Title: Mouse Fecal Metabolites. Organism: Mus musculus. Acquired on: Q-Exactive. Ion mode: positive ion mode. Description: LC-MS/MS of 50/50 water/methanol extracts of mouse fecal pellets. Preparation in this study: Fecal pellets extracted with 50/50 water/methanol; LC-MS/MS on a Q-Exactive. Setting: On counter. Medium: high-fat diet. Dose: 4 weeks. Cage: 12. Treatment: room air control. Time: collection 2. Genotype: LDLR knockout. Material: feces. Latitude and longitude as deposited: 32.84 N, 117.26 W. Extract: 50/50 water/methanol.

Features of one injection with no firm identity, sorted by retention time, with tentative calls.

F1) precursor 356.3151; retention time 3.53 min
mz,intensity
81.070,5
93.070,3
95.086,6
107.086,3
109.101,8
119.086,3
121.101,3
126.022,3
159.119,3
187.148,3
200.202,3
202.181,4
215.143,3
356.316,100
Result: Ion formula probably C21H42NO3+.
Assigned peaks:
  81.070 C6H9+
  93.070 C7H9+
  95.086 C7H11+
  107.086 C8H11+
  109.101 C8H13+
  119.086 C9H11+
  121.101 C9H13+
  187.148 C14H19+
  200.202 C12H26NO+
  202.181 C11H24NO2+
  356.316 C21H42NO3+ (precursor)

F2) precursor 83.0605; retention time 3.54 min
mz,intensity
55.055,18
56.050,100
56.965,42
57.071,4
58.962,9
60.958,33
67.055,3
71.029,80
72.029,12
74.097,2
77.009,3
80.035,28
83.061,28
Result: Ion formula C4H7N2+; adduct and structure open. A better scan would help confirm this. Much of the strong signal is not assigned to this ion.

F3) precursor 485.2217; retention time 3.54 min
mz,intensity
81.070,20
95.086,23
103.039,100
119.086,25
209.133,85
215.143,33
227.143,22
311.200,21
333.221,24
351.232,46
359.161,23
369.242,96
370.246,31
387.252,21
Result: Ion C24H37O8S+, likely [M+H]+ of C24H36O8S; structure open. Class: Steroids and steroid derivatives.
Assigned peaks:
  81.070 C6H9+
  95.086 C7H11+
  103.039 C4H7O3+
  119.086 C9H11+
  209.133 C16H17+
  215.143 C15H19O+
  227.143 C16H19O+
  311.200 C21H27O2+
  387.252 C24H35O4+ loss of H2O4S

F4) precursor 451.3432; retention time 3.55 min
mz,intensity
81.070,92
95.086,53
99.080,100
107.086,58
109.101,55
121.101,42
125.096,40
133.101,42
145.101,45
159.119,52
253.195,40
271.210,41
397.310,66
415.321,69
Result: Ion formula probably C27H47O5+.
Assigned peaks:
  81.070 C6H9+
  95.086 C7H11+
  99.080 C6H11O+
  107.086 C8H11+
  109.101 C8H13+
  121.101 C9H13+
  125.096 C8H13O+
  133.101 C10H13+
  145.101 C11H13+
  397.310 C27H41O2+ loss of 3 H2O
  415.321 C27H43O3+ loss of 2 H2O

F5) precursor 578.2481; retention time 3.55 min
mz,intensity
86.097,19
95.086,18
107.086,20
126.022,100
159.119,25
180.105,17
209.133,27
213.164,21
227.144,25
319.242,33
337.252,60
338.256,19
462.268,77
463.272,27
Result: [M+H-H2O]+ of C26H45NO10S2; a weak lead is 3-Sulfocholyltaurine, CC(CCC(=O)NCCS(=O)(=O)O)C1CCC2C3C(O)CC4CC(OS(=O)(=O)O)CCC4(C)C3CC(O)C12C or something close to it. Class: Steroids and steroid derivatives.
Ranked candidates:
  3-Sulfocholyltaurine, CC(CCC(=O)NCCS(=O)(=O)O)C1CCC2C3C(O)CC4CC(OS(=O)(=O)O)CCC4(C)C3CC(O)C12C as [M+H-H2O]+ 0.20
  CC(CCC(=O)NCCS(=O)(=O)O)C1CCC2C3C(OS(=O)(=O)O)CC4CC(O)CCC4(C)C3CC(O)C12C as [M+H-H2O]+ 0.07
  CC(CCC(=O)NCCS(=O)(=O)O)C1CCC2C3C(O)C=C4CC(OS(=O)(=O)O)CCC4(C)C3CCC12C as [M+H]+ 0.06
  not listed 0.67
Assigned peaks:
  86.097 C5H12N+
  95.086 C7H11+
  107.086 C8H11+
  126.022 C2H8NO3S+
  180.105 C7H18NO2S+
  209.133 C16H17+
  213.164 C16H21+
  227.144 C16H19O+
  319.242 C24H31+
  337.252 C24H33O+
  462.268 C22H40NO9+

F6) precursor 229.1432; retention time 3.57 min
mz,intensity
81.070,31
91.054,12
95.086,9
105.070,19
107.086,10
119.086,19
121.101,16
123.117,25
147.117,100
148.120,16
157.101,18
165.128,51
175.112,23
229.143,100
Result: Probably FA 12:2;O2, C12H20O4, as [M+H]+.
Assigned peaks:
  81.070 C6H9+
  91.054 C7H7+
  95.086 C7H11+
  105.070 C8H9+
  107.086 C8H11+
  119.086 C9H11+
  121.101 C9H13+
  123.117 C9H15+
  147.117 C11H15+ loss of CH6O4
  157.101 C12H13+ loss of H8O4
  165.128 C11H17O+ loss of CH2O2 + H2O
  175.112 C12H15O+ loss of 3 H2O
  229.143 C12H21O4+ (precursor)

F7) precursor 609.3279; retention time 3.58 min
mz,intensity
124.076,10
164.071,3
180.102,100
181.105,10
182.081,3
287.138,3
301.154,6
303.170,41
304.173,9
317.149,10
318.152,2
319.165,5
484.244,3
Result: Ion formula probably C33H45N4O7+.
Assigned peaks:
  124.076 C7H10NO+
  180.102 C10H14NO2+
  301.154 C17H21N2O3+
  303.170 C17H23N2O3+
  317.149 C17H21N2O4+
  319.165 C17H23N2O4+

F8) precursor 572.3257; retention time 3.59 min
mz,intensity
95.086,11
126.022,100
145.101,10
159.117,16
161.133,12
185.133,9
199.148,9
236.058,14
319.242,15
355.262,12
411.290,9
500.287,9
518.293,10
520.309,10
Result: Ion C29H50NO8S+, likely [M+H]+ of C29H49NO8S; structure open. Class: Steroids and steroid derivatives.
Assigned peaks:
  95.086 C7H11+
  126.022 C2H8NO3S+
  145.101 C11H13+
  159.117 C12H15+
  161.133 C12H17+
  185.133 C14H17+
  199.148 C15H19+
  236.058 C8H14NO5S+
  355.262 C24H35O2+
  411.290 C27H39O3+
  500.287 C29H42NO4S+ loss of H8O4
  518.293 C29H44NO5S+ loss of 3 H2O
